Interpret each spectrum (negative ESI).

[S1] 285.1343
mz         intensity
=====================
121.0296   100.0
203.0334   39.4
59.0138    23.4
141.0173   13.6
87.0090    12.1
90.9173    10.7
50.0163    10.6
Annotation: Best ion formula, uncertain: C14H21O6-. The spectrum may be mixed. Elutes at 1582 s. Collision energy 30.
Peaks: 50.0163: C4H2-•; 59.0138: C2H3O2-; 87.0090: C3H3O3-; 121.0296: C7H5O2-

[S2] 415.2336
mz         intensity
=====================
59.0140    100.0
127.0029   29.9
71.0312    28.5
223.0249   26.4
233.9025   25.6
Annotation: C21H35O8-; most likely C20H34O6 as [M+HCOO]-. No structure assigned. A better scan would help confirm this. The spectrum may be mixed. Elutes at 1582 s. Collision energy 30.
Candidates for C20H34O6 [M+HCOO]-, with the chance of each: Platenolide II, CCC1CC(C)C(O)C=CC=CCC(C)OC(=O)CC(O)C(OC)C1O: 0.23; none of these: 0.77
Peaks: 59.0140: C2H3O2-; 127.0029: C5H3O4-; 223.0249: C10H7O6-

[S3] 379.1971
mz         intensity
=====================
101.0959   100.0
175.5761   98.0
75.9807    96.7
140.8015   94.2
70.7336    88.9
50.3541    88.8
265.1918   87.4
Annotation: Composition C17H31O9-; not identified further. A better scan would help confirm this. Some main peaks are unassigned, so the spectrum may be mixed. Elutes at 1582 s. Collision energy 30.

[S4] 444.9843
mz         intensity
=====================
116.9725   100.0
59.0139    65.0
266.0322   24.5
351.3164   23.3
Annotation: Reads as inorganic or metal-containing ion. A better scan would help confirm this. The spectrum may be mixed. Elutes at 1582 s. Collision energy 30.

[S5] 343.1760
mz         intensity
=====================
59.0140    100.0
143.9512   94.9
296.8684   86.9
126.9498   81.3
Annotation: Best ion formula, uncertain: C17H27O7-. Some main peaks are unassigned, so the spectrum may be mixed. The spectrum may be mixed. Elutes at 1582 s. Collision energy 30.

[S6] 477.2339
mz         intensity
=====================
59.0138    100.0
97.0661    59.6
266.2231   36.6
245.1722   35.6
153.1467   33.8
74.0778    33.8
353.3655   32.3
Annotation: Best ion formula, uncertain: C22H37O11-. A better scan would help confirm this. The spectrum may be mixed. Elutes at 1582 s. Collision energy 30.

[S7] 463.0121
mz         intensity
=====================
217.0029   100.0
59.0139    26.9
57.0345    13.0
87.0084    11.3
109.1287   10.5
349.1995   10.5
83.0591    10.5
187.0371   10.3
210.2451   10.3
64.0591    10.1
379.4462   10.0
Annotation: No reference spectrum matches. No formula scored well. The spectrum may be mixed. Elutes at 1582 s. Collision energy 30.

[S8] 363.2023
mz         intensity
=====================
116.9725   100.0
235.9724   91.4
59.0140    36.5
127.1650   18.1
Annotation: Best ion formula, uncertain: C17H31O8-. Another ion of the same compound would help confirm this. Some main peaks are unassigned, so the spectrum may be mixed. The spectrum may be mixed. Elutes at 1582 s. Collision energy 30.

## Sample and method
Organism: Caenorhabditis elegans
Mass spectrometer: Thermo Orbitrap ID-X Tribrid
Study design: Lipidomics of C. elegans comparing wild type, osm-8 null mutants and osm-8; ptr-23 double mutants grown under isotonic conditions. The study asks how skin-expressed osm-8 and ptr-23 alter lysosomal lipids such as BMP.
Sample metadata: material: whole worms (day 1 adults); medium: NGM plates with OP50, 51 mM NaCl; method: negative mode lipidomics, C18; time: day 1 adult; genotype: wild type
Data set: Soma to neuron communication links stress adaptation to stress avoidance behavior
